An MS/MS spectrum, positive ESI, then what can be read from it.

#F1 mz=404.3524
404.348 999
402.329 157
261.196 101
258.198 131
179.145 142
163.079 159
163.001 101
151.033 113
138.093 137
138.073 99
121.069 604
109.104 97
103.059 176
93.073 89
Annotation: Ion formula probably C26H46NO2+. Much of the strong signal is not assigned to this ion. Elutes at 7.9 min.

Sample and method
Source: Homo sapiens
MS platform: maXis
Sample: material: skin swab; extract: 80% methanol; method: reverse phase C18, positive ESI, maXis II; treatment: decomposition of donor body outdoors; clinical group: deceased
Project: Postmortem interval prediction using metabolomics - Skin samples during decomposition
